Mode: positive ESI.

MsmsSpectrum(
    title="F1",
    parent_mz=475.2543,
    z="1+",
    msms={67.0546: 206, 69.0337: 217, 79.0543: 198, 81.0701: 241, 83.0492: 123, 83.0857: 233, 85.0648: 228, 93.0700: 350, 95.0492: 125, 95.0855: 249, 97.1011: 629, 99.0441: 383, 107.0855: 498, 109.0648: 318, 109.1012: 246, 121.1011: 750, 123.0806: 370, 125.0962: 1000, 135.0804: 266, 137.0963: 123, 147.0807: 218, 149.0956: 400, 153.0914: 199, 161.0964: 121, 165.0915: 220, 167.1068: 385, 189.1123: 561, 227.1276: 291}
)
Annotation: Formula candidates: C24H35N4O6+ 0.35; C23H39O10+ 0.26. By mass alone: 167.1068 C10H15O2+, 165.0915 C10H13O2+, 153.0914 C9H13O2+, 149.0956 C10H13O+, 137.0963 C9H13O+, 135.0804 C9H11O+, 125.0962 C8H13O+, 123.0806 C8H11O+, 121.1011 C9H13+, 109.1012 C8H13+, 109.0648 C7H9O+, 107.0855 C8H11+, 99.0441 C5H7O2+, 97.1011 C7H13+, 95.0855 C7H11+, 95.0492 C6H7O+, 93.0700 C7H9+, 85.0648 C5H9O+, 83.0857 C6H11+, 83.0492 C5H7O+, 81.0701 C6H9+, 79.0543 C6H7+, 69.0337 C4H5O+, 67.0546 C5H7+. Elutes at 4.1 min.

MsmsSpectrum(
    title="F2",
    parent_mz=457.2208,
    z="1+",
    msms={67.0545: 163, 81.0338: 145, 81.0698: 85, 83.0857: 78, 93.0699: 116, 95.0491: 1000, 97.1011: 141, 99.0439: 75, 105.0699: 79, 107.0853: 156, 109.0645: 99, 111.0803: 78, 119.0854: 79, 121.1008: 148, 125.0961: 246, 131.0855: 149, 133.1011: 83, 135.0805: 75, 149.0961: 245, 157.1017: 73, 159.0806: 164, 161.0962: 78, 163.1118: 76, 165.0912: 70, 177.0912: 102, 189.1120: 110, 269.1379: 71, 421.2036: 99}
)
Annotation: Tentative composition C26H33O7+. A better scan would help confirm this. (p = 0.87). Elutes at 4.1 min.
Peak formulas, by exact mass: 269.1379 C14H21O5+; 189.1120 C9H17O4+; 177.0912 C11H13O2+; 165.0912 C10H13O2+; 163.1118 C11H15O+; 161.0962 C11H13O+; 159.0806 C11H11O+; 157.1017 C12H13+; 149.0961 C10H13O+; 135.0805 C9H11O+; 133.1011 C10H13+; 131.0855 C10H11+; 125.0961 C8H13O+; 121.1008 C9H13+; 119.0854 C9H11+; 111.0803 C7H11O+; 109.0645 C7H9O+; 107.0853 C8H11+; 105.0699 C8H9+; 99.0439 C5H7O2+; 97.1011 C7H13+; 95.0491 C6H7O+; 93.0699 C7H9+; 83.0857 C6H11+; 81.0698 C6H9+; 81.0338 C5H5O+; 67.0545 C5H7+

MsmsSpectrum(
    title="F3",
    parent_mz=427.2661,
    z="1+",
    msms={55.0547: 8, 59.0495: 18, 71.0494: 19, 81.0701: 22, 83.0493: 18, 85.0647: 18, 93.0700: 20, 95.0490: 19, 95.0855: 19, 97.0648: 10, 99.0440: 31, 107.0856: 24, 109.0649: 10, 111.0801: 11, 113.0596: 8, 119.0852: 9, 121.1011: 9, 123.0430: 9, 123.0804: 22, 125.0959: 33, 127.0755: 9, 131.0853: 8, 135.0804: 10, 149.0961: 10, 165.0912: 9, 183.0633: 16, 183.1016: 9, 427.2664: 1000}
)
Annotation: Formula candidates: C21H40NaO7+ 0.14; C27H39O2S+ 0.10. By mass alone: 165.0912 C10H13O2+, 149.0961 C10H13O+, 135.0804 C9H11O+, 131.0853 C10H11+, 127.0755 C7H11O2+, 125.0959 C8H13O+, 123.0804 C8H11O+, 121.1011 C9H13+, 119.0852 C9H11+, 113.0596 C6H9O2+, 111.0801 C7H11O+, 109.0649 C7H9O+, 107.0856 C8H11+, 99.0440 C5H7O2+, 97.0648 C6H9O+, 95.0855 C7H11+, 95.0490 C6H7O+, 93.0700 C7H9+, 85.0647 C5H9O+, 83.0493 C5H7O+, 81.0701 C6H9+, 71.0494 C4H7O+, 59.0495 C3H7O+. Elutes at 4.1 min.

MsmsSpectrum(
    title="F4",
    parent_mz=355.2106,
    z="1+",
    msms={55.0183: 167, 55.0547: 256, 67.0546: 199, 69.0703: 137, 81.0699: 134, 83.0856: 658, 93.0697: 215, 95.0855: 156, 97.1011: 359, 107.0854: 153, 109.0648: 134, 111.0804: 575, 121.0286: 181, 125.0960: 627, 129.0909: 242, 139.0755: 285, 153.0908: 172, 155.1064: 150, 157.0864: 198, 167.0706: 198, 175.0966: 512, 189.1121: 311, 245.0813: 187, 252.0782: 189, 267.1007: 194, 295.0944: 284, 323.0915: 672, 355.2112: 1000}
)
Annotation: Tentative composition C19H31O6+. (p = 0.88). Elutes at 4.1 min.
Peak formulas, by exact mass: 355.2112 C19H31O6+ precursor; 189.1121 C9H17O4+; 175.0966 C8H15O4+; 167.0706 C9H11O3+; 157.0864 C8H13O3+; 155.1064 C9H15O2+; 153.0908 C9H13O2+; 139.0755 C8H11O2+; 129.0909 C7H13O2+; 125.0960 C8H13O+; 121.0286 C7H5O2+; 111.0804 C7H11O+; 109.0648 C7H9O+; 107.0854 C8H11+; 97.1011 C7H13+; 95.0855 C7H11+; 93.0697 C7H9+; 83.0856 C6H11+; 81.0699 C6H9+; 69.0703 C5H9+; 67.0546 C5H7+; 55.0547 C4H7+; 55.0183 C3H3O+

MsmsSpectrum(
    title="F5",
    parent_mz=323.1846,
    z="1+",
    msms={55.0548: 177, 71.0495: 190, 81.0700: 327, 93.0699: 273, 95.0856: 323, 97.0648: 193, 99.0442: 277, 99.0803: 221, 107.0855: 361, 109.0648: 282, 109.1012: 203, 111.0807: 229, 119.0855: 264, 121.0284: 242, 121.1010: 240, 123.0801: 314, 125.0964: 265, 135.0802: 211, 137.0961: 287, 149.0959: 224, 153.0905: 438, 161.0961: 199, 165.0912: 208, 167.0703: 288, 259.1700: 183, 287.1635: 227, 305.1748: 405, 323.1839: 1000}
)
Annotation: Composition C18H27O5+; not identified further. A better scan would help confirm this. (p = 0.95). Elutes at 4.1 min.
Peak formulas, by exact mass: 323.1839 C18H27O5+ precursor; 305.1748 C18H25O4+ (loss of H2O); 287.1635 C18H23O3+ (loss of 2 H2O); 259.1700 C17H23O2+ (loss of CH2O2 + H2O); 167.0703 C9H11O3+; 165.0912 C10H13O2+; 161.0961 C11H13O+; 153.0905 C9H13O2+; 149.0959 C10H13O+; 137.0961 C9H13O+; 135.0802 C9H11O+; 125.0964 C8H13O+; 123.0801 C8H11O+; 121.1010 C9H13+; 121.0284 C7H5O2+; 119.0855 C9H11+; 111.0807 C7H11O+; 109.1012 C8H13+; 109.0648 C7H9O+; 107.0855 C8H11+; 99.0803 C6H11O+; 99.0442 C5H7O2+; 97.0648 C6H9O+; 95.0856 C7H11+; 93.0699 C7H9+; 81.0700 C6H9+; 71.0495 C4H7O+; 55.0548 C4H7+

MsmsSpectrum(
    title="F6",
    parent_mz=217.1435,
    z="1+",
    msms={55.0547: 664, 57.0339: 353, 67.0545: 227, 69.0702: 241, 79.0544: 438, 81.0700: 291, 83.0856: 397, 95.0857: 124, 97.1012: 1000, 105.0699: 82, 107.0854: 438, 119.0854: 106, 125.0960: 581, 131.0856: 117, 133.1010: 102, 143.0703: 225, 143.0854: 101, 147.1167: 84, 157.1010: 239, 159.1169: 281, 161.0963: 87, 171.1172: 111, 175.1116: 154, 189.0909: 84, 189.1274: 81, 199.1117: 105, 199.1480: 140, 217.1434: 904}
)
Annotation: Tentatively the lipid MG 8:0;O (C11H22O5, [M+H-H2O]+). (p = 0.78). Elutes at 4.1 min.
Peak formulas, by exact mass: 217.1434 C11H21O4+ precursor; 143.0703 C7H11O3+ (loss of C4H10O); 133.1010 C10H13+ (loss of CH8O4); 131.0856 C10H11+ (loss of CH10O4); 125.0960 C8H13O+ (loss of C3H8O3); 119.0854 C9H11+ (loss of C2H10O4); 107.0854 C8H11+; 105.0699 C8H9+; 97.1012 C7H13+; 95.0857 C7H11+; 83.0856 C6H11+; 81.0700 C6H9+; 79.0544 C6H7+; 69.0702 C5H9+; 67.0545 C5H7+; 57.0339 C3H5O+; 55.0547 C4H7+

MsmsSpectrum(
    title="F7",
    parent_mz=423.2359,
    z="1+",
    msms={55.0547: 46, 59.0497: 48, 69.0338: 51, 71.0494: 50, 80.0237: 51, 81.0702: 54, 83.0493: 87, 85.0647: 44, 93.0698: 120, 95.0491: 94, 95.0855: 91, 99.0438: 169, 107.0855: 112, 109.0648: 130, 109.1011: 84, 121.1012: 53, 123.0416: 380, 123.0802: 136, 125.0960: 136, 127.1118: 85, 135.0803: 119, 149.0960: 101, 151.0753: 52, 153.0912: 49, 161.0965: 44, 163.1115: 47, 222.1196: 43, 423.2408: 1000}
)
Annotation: Formula candidates: C21H36NaO7+ 0.08. By mass alone: 163.1115 C11H15O+, 153.0912 C9H13O2+, 151.0753 C9H11O2+, 149.0960 C10H13O+, 135.0803 C9H11O+, 127.1118 C8H15O+, 125.0960 C8H13O+, 123.0802 C8H11O+, 121.1012 C9H13+, 109.1011 C8H13+, 109.0648 C7H9O+, 107.0855 C8H11+, 99.0438 C5H7O2+, 95.0855 C7H11+, 95.0491 C6H7O+, 93.0698 C7H9+, 85.0647 C5H9O+, 83.0493 C5H7O+, 81.0702 C6H9+, 71.0494 C4H7O+, 69.0338 C4H5O+, 55.0547 C4H7+. Elutes at 4.2 min.

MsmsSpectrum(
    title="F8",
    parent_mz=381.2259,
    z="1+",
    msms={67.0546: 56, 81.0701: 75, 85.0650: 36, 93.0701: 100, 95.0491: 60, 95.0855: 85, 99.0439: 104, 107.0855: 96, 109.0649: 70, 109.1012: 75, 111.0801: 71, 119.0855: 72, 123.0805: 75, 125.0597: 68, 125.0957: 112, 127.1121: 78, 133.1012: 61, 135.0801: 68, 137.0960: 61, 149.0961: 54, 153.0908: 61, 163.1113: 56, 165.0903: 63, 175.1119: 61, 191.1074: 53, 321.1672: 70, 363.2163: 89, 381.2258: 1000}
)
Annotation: Tentative composition C21H33O6+. (p = 0.74). Elutes at 4.2 min.
Peak formulas, by exact mass: 381.2258 C21H33O6+ precursor; 363.2163 C21H31O5+ (loss of H2O); 191.1074 C12H15O2+; 175.1119 C12H15O+; 165.0903 C10H13O2+; 163.1113 C11H15O+; 153.0908 C9H13O2+; 149.0961 C10H13O+; 137.0960 C9H13O+; 135.0801 C9H11O+; 133.1012 C10H13+; 127.1121 C8H15O+; 125.0957 C8H13O+; 125.0597 C7H9O2+; 123.0805 C8H11O+; 119.0855 C9H11+; 111.0801 C7H11O+; 109.1012 C8H13+; 109.0649 C7H9O+; 107.0855 C8H11+; 99.0439 C5H7O2+; 95.0855 C7H11+; 95.0491 C6H7O+; 93.0701 C7H9+; 85.0650 C5H9O+; 81.0701 C6H9+; 67.0546 C5H7+

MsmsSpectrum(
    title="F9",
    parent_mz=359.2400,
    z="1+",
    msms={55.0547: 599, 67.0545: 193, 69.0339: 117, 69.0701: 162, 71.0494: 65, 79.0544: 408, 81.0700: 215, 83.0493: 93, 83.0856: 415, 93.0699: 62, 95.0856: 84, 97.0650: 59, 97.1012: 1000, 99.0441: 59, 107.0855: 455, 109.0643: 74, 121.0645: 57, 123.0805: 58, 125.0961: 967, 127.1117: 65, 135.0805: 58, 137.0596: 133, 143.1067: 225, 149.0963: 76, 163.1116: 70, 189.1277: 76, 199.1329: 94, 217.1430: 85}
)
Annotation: Formula candidates: C17H36NaO6+ 0.15; C23H35OS+ 0.09. By mass alone: 163.1116 C11H15O+, 149.0963 C10H13O+, 143.1067 C8H15O2+, 137.0596 C8H9O2+, 135.0805 C9H11O+, 127.1117 C8H15O+, 125.0961 C8H13O+, 123.0805 C8H11O+, 121.0645 C8H9O+, 109.0643 C7H9O+, 107.0855 C8H11+, 99.0441 C5H7O2+, 97.1012 C7H13+, 97.0650 C6H9O+, 95.0856 C7H11+, 93.0699 C7H9+, 83.0856 C6H11+, 83.0493 C5H7O+, 81.0700 C6H9+, 79.0544 C6H7+, 71.0494 C4H7O+, 69.0701 C5H9+, 69.0339 C4H5O+, 67.0545 C5H7+, 55.0547 C4H7+. Elutes at 4.2 min.

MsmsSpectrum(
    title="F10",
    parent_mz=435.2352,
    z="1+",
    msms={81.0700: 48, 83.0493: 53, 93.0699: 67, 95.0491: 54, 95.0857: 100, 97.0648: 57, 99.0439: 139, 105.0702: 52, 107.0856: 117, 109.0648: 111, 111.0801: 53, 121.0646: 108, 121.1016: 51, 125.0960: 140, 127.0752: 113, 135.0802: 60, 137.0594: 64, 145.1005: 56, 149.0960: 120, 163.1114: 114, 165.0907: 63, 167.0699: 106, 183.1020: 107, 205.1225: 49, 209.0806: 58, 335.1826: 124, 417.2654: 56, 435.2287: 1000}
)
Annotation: Tentative composition C22H36NaO7+. This ion alone may not settle the call. (p = 0.82). Elutes at 4.2 min.
Peak formulas, by exact mass: 335.1826 C17H28NaO5+; 209.0806 C11H13O4+; 205.1225 C13H17O2+; 183.1020 C10H15O3+; 167.0699 C9H11O3+; 165.0907 C10H13O2+; 163.1114 C11H15O+; 149.0960 C10H13O+; 145.1005 C11H13+; 137.0594 C8H9O2+; 135.0802 C9H11O+; 127.0752 C7H11O2+; 125.0960 C8H13O+; 121.1016 C9H13+; 121.0646 C8H9O+; 111.0801 C7H11O+; 109.0648 C7H9O+; 107.0856 C8H11+; 105.0702 C8H9+; 99.0439 C5H7O2+; 97.0648 C6H9O+; 95.0857 C7H11+; 95.0491 C6H7O+; 93.0699 C7H9+; 83.0493 C5H7O+; 81.0700 C6H9+

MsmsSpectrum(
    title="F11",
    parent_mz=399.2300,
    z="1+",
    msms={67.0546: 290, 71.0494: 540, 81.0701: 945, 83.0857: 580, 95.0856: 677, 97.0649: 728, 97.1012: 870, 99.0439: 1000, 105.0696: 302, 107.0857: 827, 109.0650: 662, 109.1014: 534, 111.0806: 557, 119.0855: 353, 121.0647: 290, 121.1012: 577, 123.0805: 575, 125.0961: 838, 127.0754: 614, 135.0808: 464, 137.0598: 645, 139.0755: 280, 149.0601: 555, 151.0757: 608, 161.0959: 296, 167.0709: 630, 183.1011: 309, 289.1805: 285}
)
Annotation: Formula candidates: C20H35N2O4S+ 0.11. By mass alone: 151.0757 C9H11O2+, 139.0755 C8H11O2+, 137.0598 C8H9O2+, 135.0808 C9H11O+, 127.0754 C7H11O2+, 125.0961 C8H13O+, 123.0805 C8H11O+, 121.1012 C9H13+, 121.0647 C8H9O+, 119.0855 C9H11+, 111.0806 C7H11O+, 109.1014 C8H13+, 109.0650 C7H9O+, 107.0857 C8H11+, 105.0696 C8H9+, 99.0439 C5H7O2+, 97.1012 C7H13+, 97.0649 C6H9O+, 95.0856 C7H11+, 83.0857 C6H11+, 81.0701 C6H9+, 71.0494 C4H7O+, 67.0546 C5H7+. Elutes at 4.2 min.

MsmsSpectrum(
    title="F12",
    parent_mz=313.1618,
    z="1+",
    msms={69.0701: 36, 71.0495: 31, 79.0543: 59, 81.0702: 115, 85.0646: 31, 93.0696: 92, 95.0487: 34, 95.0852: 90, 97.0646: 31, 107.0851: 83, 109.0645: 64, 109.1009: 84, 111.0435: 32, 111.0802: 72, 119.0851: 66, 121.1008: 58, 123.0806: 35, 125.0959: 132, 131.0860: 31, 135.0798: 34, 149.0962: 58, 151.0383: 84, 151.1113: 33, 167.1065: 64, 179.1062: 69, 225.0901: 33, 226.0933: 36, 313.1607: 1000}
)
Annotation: Tentative composition C14H26NaO6+. This spectrum alone may not be enough to confirm it. (p = 0.58). Elutes at 4.2 min.
Peak formulas, by exact mass: 313.1607 C14H26NaO6+ precursor; 179.1062 C11H15O2+; 167.1065 C10H15O2+; 151.1113 C10H15O+; 151.0383 C8H7O3+; 149.0962 C10H13O+; 135.0798 C9H11O+; 131.0860 C10H11+; 125.0959 C8H13O+; 123.0806 C8H11O+; 121.1008 C9H13+; 119.0851 C9H11+; 111.0802 C7H11O+; 111.0435 C6H7O2+; 109.1009 C8H13+; 109.0645 C7H9O+; 107.0851 C8H11+; 97.0646 C6H9O+; 95.0852 C7H11+; 95.0487 C6H7O+; 93.0696 C7H9+; 85.0646 C5H9O+; 81.0702 C6H9+; 79.0543 C6H7+; 71.0495 C4H7O+; 69.0701 C5H9+

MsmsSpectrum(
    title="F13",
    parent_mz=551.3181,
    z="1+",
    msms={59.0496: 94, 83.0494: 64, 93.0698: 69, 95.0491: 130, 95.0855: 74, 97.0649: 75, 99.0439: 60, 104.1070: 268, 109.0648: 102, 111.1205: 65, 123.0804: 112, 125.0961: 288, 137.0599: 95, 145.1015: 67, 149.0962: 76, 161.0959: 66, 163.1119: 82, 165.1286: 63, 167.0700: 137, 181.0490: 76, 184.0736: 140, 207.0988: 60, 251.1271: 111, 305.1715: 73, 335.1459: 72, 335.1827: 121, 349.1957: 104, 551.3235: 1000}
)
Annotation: By mass alone: 163.1119 C11H15O+, 149.0962 C10H13O+, 145.1015 C11H13+, 137.0599 C8H9O2+, 125.0961 C8H13O+, 123.0804 C8H11O+, 109.0648 C7H9O+, 104.1070 C5H14NO+, 99.0439 C5H7O2+, 97.0649 C6H9O+, 95.0855 C7H11+, 95.0491 C6H7O+, 93.0698 C7H9+, 83.0494 C5H7O+. Elutes at 4.2 min.

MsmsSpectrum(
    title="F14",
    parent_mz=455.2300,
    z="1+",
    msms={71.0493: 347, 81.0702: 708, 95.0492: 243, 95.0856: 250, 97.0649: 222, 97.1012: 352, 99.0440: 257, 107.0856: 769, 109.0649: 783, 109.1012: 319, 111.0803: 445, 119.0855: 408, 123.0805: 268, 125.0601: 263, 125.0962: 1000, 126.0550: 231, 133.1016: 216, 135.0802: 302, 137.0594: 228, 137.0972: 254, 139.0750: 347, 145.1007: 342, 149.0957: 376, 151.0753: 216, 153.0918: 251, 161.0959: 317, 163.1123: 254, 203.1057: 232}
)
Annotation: By mass alone: 151.0753 C9H11O2+, 149.0957 C10H13O+, 145.1007 C11H13+, 135.0802 C9H11O+, 133.1016 C10H13+, 126.0550 C6H8NO2+, 125.0962 C8H13O+, 125.0601 C7H9O2+, 123.0805 C8H11O+, 119.0855 C9H11+, 111.0803 C7H11O+, 109.1012 C8H13+, 109.0649 C7H9O+, 107.0856 C8H11+, 99.0440 C5H7O2+, 97.1012 C7H13+, 97.0649 C6H9O+, 95.0856 C7H11+, 95.0492 C6H7O+, 81.0702 C6H9+, 71.0493 C4H7O+. Elutes at 4.2 min.

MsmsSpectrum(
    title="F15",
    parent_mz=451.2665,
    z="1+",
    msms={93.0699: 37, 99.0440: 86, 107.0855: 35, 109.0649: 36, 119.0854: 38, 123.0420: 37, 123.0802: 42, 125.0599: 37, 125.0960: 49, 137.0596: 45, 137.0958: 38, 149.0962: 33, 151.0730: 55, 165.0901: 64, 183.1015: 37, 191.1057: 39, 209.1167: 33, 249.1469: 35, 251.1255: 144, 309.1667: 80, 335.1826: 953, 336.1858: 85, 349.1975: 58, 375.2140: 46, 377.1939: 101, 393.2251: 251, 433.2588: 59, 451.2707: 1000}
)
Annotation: Formula candidates: C23H40NaO7+ 0.15. By mass alone: 125.0960 C8H13O+, 99.0440 C5H7O2+. Elutes at 4.2 min.

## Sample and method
Organism or sample type: Homo sapiens
Instrument: Q Exactive
Preparation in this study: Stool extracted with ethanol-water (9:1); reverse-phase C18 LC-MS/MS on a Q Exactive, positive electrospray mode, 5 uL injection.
Sample: method: C18 reverse phase, positive mode, Q Exactive; material: stool; extract: ethanol-water (9:1); time: visit 2; treatment: baseline (normal sleep)
Dataset: ONR Primary - Stool
